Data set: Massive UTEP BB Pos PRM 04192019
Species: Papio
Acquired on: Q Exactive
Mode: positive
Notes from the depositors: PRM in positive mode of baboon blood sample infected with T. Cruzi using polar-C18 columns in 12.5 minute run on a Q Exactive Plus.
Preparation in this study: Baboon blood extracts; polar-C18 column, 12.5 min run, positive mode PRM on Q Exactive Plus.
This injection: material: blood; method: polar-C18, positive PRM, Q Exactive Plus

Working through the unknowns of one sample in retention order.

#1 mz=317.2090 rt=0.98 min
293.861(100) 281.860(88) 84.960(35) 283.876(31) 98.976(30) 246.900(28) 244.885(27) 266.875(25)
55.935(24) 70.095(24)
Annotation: Ion formula probably C15H29N2O5+. This scan alone may not settle the call.

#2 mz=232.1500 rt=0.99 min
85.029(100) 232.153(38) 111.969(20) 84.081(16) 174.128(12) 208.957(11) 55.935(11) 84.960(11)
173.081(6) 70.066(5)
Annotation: Fragments with one fitting formula: 84.081 C5H10N+, 70.066 C4H8N+. Possible markers: 84.081 (lysine or pipecolate immonium). Formula: undetermined. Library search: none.

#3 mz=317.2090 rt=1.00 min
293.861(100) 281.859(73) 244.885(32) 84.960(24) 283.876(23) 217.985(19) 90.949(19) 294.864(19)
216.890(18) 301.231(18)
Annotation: Ion formula probably C15H29N2O5+. This scan alone may not settle the call.

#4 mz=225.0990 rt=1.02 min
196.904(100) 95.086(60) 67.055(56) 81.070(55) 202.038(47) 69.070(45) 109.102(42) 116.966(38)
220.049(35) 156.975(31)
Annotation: Fragments with one fitting formula: 109.102 C8H13+, 95.086 C7H11+, 81.070 C6H9+, 69.070 C5H9+, 67.055 C5H7+. Formula: undetermined. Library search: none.

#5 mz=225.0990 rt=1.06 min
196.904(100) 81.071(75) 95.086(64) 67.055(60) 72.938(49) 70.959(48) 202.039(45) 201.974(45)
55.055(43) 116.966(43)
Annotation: Fragments with one fitting formula: 95.086 C7H11+, 81.071 C6H9+, 67.055 C5H7+, 55.055 C4H7+. Formula: undetermined. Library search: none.

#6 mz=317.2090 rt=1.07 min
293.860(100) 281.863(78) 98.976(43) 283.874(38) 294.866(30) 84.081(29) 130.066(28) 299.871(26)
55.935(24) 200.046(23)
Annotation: Fragments with one fitting formula: 84.081 C5H10N+. Possible markers: 84.081 (lysine or pipecolate immonium). Formula: undetermined. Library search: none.

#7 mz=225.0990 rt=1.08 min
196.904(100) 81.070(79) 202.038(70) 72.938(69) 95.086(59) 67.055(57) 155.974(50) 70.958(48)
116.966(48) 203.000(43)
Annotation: Fragments with one fitting formula: 95.086 C7H11+, 81.070 C6H9+, 67.055 C5H7+. Formula: undetermined. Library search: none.

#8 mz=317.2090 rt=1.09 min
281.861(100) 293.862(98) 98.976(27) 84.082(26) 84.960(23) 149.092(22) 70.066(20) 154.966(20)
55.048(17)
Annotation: Fragments with one fitting formula: 149.092 C5H13N2O3+, 84.082 C5H10N+, 70.066 C4H8N+. Possible markers: 84.082 (lysine or pipecolate immonium), 70.066 (proline immonium). Formula: undetermined. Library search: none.

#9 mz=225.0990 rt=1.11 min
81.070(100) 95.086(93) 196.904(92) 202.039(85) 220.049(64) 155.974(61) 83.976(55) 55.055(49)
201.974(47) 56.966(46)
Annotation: Fragments with one fitting formula: 95.086 C7H11+, 81.070 C6H9+, 55.055 C4H7+. Formula: undetermined. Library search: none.

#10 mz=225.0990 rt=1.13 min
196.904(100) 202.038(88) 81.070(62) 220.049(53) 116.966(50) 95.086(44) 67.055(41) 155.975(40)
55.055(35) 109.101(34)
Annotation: Fragments with one fitting formula: 109.101 C8H13+, 95.086 C7H11+, 81.070 C6H9+, 67.055 C5H7+, 55.055 C4H7+. Formula: undetermined. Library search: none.

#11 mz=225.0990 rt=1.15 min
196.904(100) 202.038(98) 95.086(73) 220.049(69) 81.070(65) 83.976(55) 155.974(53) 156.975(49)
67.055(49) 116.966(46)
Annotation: Fragments with one fitting formula: 95.086 C7H11+, 81.070 C6H9+, 67.055 C5H7+. Formula: undetermined. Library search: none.

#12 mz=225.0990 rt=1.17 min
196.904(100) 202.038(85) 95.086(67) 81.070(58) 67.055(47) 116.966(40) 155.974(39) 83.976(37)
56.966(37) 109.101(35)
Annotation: Fragments with one fitting formula: 109.101 C8H13+, 95.086 C7H11+, 81.070 C6H9+, 67.055 C5H7+. Formula: undetermined. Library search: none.

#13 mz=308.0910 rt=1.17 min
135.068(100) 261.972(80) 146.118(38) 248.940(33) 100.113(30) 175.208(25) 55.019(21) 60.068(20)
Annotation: Fragments with one fitting formula: 100.113 C6H14N+, 55.019 C3H3O+. Formula: undetermined. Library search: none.

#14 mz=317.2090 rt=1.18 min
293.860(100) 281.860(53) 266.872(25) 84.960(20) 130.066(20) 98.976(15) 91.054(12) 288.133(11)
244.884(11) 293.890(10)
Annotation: Fragments with one fitting formula: 91.054 C7H7+. Formula: undetermined. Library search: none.

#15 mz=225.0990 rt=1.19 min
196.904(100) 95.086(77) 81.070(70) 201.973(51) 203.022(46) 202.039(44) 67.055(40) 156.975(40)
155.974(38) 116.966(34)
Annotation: Fragments with one fitting formula: 95.086 C7H11+, 81.070 C6H9+, 67.055 C5H7+. Formula: undetermined. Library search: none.

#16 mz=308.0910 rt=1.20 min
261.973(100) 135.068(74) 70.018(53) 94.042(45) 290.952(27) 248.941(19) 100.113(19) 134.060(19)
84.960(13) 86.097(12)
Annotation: Fragments with one fitting formula: 100.113 C6H14N+, 86.097 C5H12N+. Formula: undetermined. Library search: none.

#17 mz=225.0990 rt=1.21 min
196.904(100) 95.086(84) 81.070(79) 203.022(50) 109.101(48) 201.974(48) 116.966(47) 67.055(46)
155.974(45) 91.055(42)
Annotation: Fragments with one fitting formula: 109.101 C8H13+, 95.086 C7H11+, 91.055 C7H7+, 81.070 C6H9+, 67.055 C5H7+. Possible markers: 91.055 (benzyl or tropylium). Formula: undetermined. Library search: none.

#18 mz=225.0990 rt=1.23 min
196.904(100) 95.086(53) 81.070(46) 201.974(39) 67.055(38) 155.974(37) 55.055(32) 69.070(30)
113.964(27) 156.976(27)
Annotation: Fragments with one fitting formula: 95.086 C7H11+, 81.070 C6H9+, 69.070 C5H9+, 67.055 C5H7+, 55.055 C4H7+. Formula: undetermined. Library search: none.

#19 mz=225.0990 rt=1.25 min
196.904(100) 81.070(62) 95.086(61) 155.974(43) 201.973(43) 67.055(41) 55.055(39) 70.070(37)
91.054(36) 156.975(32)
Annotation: Fragments with one fitting formula: 95.086 C7H11+, 91.054 C7H7+, 81.070 C6H9+, 67.055 C5H7+, 55.055 C4H7+. Possible markers: 91.054 (benzyl or tropylium). Formula: undetermined. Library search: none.

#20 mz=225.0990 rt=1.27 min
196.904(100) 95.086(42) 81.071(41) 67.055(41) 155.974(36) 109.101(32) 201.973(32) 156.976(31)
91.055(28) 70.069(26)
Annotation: Fragments with one fitting formula: 109.101 C8H13+, 95.086 C7H11+, 91.055 C7H7+, 81.071 C6H9+, 67.055 C5H7+. Possible markers: 91.055 (benzyl or tropylium). Formula: undetermined. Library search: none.

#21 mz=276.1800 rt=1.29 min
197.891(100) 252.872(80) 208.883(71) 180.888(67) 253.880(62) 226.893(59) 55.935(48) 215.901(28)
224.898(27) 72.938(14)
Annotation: Reads as inorganic or metal-containing ion. (p = 0.80)

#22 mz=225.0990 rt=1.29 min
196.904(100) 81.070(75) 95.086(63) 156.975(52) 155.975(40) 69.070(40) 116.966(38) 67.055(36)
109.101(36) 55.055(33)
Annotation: Fragments with one fitting formula: 95.086 C7H11+, 81.070 C6H9+, 69.070 C5H9+, 67.055 C5H7+, 55.055 C4H7+. Formula: undetermined. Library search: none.

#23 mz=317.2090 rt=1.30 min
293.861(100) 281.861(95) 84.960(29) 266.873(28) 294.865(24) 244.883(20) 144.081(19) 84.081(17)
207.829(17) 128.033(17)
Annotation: Fragments with one fitting formula: 84.081 C5H10N+. Possible markers: 84.081 (lysine or pipecolate immonium). Formula: undetermined. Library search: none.

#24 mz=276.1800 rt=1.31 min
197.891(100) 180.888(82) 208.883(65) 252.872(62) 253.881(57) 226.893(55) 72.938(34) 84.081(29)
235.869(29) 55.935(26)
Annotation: Reads as inorganic or metal-containing ion. (p = 0.80)

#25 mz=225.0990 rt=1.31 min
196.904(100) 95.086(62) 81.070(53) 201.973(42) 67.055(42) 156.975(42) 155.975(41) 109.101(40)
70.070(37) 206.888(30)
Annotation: Fragments with one fitting formula: 109.101 C8H13+, 95.086 C7H11+, 81.070 C6H9+, 67.055 C5H7+. Formula: undetermined. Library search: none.

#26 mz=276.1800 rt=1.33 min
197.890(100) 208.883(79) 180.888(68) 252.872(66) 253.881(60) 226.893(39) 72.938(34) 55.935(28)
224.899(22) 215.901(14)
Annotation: Reads as inorganic or metal-containing ion. (p = 0.80)

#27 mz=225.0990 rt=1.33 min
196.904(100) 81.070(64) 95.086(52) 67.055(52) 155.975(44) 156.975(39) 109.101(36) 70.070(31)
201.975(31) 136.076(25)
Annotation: Fragments with one fitting formula: 109.101 C8H13+, 95.086 C7H11+, 81.070 C6H9+, 67.055 C5H7+. Formula: undetermined. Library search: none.

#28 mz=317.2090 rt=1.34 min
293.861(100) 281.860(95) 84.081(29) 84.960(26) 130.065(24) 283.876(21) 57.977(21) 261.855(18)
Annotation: Fragments with one fitting formula: 84.081 C5H10N+. Possible markers: 84.081 (lysine or pipecolate immonium). Formula: undetermined. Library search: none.

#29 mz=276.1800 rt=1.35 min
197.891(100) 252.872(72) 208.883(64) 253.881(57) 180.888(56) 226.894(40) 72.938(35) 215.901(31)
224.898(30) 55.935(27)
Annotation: Reads as inorganic or metal-containing ion. (p = 0.80)

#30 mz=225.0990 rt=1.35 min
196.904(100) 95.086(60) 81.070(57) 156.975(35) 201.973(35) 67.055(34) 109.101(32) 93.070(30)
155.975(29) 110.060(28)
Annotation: Fragments with one fitting formula: 109.101 C8H13+, 95.086 C7H11+, 93.070 C7H9+, 81.070 C6H9+, 67.055 C5H7+. Formula: undetermined. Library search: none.

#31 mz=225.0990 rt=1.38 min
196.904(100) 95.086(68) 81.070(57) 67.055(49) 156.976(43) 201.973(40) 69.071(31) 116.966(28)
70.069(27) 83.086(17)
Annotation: Fragments with one fitting formula: 95.086 C7H11+, 83.086 C6H11+, 81.070 C6H9+, 69.071 C5H9+, 67.055 C5H7+. Formula: undetermined. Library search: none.

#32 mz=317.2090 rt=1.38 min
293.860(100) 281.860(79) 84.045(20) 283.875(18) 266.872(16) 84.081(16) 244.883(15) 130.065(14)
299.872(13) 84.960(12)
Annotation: Fragments with one fitting formula: 84.081 C5H10N+, 84.045 C4H6NO+. Possible markers: 84.081 (lysine or pipecolate immonium), 84.045 (glutamate or glutamine fragment). Formula: undetermined. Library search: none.

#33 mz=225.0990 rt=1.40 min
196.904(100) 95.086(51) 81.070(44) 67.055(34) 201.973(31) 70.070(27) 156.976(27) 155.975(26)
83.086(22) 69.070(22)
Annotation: Fragments with one fitting formula: 95.086 C7H11+, 83.086 C6H11+, 81.070 C6H9+, 69.070 C5H9+, 67.055 C5H7+. Formula: undetermined. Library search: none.

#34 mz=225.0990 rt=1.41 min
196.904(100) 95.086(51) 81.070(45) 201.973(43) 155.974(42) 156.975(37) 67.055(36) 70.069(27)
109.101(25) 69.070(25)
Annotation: Fragments with one fitting formula: 95.086 C7H11+, 81.070 C6H9+, 69.070 C5H9+, 67.055 C5H7+. Formula: undetermined. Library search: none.
